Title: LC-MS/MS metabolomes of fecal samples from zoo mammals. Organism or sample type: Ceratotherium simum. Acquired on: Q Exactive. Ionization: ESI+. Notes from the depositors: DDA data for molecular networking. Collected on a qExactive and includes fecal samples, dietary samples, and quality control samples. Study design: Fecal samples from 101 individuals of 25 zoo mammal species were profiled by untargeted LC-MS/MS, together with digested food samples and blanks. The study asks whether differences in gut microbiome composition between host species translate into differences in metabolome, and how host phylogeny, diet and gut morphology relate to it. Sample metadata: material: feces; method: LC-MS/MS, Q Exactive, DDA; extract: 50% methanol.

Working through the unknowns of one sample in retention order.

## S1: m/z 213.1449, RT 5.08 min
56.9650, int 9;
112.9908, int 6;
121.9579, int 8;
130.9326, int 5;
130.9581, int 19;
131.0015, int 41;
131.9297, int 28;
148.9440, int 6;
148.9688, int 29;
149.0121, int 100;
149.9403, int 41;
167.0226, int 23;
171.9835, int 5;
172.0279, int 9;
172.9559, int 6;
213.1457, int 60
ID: Reads as inorganic or metal-containing ion. This scan alone may not settle the call.

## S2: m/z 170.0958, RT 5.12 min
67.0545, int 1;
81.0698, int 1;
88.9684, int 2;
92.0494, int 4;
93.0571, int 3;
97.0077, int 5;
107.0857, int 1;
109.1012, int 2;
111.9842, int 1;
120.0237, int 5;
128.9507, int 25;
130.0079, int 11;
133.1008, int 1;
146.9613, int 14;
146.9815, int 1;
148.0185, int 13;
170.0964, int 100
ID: Best ion formula, uncertain: C12H12N+.

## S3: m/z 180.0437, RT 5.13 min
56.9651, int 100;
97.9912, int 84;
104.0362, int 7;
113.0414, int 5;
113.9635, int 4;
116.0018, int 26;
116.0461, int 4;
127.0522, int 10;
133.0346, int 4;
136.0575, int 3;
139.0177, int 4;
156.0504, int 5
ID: Likely calcium adduct ion: CaC6H10N3O+.

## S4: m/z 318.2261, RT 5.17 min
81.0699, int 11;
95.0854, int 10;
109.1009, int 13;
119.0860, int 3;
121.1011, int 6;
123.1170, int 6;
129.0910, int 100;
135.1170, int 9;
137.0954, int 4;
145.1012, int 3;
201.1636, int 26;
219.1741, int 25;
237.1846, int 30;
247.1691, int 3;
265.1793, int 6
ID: Best ion formula, uncertain: C16H32NO5+.
Peaks: m/z 81.0699 C6H9+; m/z 95.0854 C7H11+; m/z 109.1009 C8H13+; m/z 121.1011 C9H13+ (loss of C7H19NO5); m/z 123.1170 C9H15+ (loss of C7H17NO5); m/z 129.0910 C7H13O2+ (loss of C9H19NO3); m/z 135.1170 C10H15+ (loss of C6H17NO5); m/z 137.0954 C9H13O+ (loss of C7H19NO4); m/z 201.1636 C15H21+ (loss of CH11NO5); m/z 219.1741 C15H23O+ (loss of CH9NO4); m/z 237.1846 C15H25O2+ (loss of CH7NO3); m/z 265.1793 C16H25O3+ (loss of 2 H2O + NH3)

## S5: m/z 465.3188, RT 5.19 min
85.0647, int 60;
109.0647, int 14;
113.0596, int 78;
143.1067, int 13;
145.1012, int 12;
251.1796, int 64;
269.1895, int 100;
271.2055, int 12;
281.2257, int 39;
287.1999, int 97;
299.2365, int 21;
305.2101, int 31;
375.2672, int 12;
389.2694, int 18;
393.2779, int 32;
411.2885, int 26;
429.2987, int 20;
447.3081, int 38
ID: C27H45O6+; most likely C27H44O6 as [M+H]+. No structure assigned. Class: Steroids and steroid derivatives.
Peaks: m/z 85.0647 C5H9O+; m/z 109.0647 C7H9O+; m/z 113.0596 C6H9O2+; m/z 143.1067 C8H15O2+; m/z 145.1012 C11H13+; m/z 251.1796 C19H23+; m/z 271.2055 C19H27O+ (loss of C8H18O5); m/z 287.1999 C19H27O2+ (loss of C8H18O4); m/z 299.2365 C21H31O+ (loss of C6H14O5); m/z 305.2101 C19H29O3+ (loss of C8H16O3); m/z 375.2672 C27H35O+ (loss of H10O5); m/z 389.2694 C24H37O4+ (loss of C3H8O2); m/z 393.2779 C27H37O2+ (loss of H8O4); m/z 411.2885 C27H39O3+ (loss of 3 H2O); m/z 429.2987 C27H41O4+ (loss of 2 H2O)

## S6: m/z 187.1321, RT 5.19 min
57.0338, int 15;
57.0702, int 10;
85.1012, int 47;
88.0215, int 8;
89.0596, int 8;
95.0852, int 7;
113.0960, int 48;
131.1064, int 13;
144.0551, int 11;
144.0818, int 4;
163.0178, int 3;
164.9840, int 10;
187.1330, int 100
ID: Tentatively [(2R)-2,3-dihydroxypropyl] heptanoate, CCCCCCC(=O)OCC(O)CO (C10H20O4, [M+H-H2O]+).
Peaks: m/z 57.0338 C3H5O+ (loss of C7H14O2); m/z 57.0702 C4H9+ (loss of C6H10O3); m/z 85.1012 C6H13+ (loss of C4H6O3); m/z 89.0596 C4H9O2+ (loss of C6H10O); m/z 95.0852 C7H11+ (loss of C3H8O3); m/z 113.0960 C7H13O+ (loss of C3H6O2); m/z 131.1064 C7H15O2+ (loss of C3H4O); m/z 187.1330 precursor
Candidates for C10H20O4 [M+H-H2O]+, with the chance of each: [(2R)-2,3-dihydroxypropyl] heptanoate, CCCCCCC(=O)OCC(O)CO, p=0.50; 1,3-dihydroxypropan-2-yl heptanoate, CCCCCCC(=O)OC(CO)CO, p=0.05; not listed, p=0.45

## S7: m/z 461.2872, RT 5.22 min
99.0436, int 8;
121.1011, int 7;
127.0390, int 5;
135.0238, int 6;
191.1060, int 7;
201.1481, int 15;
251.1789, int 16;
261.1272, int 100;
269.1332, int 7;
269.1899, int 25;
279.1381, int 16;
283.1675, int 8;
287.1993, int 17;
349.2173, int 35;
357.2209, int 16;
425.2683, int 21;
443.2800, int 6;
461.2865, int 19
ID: The ion is C27H41O6+. This scan alone may not settle the call.

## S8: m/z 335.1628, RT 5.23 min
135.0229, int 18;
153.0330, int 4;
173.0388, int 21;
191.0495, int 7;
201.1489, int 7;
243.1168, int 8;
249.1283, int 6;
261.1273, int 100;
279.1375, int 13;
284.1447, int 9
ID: Best ion formula, uncertain: C22H23O3+.
Peaks: m/z 243.1168 C19H15+ (loss of C3H8O3); m/z 249.1283 C18H17O+ (loss of C4H6O2); m/z 261.1273 C19H17O+ (loss of C3H6O2); m/z 279.1375 C19H19O2+ (loss of C3H4O)
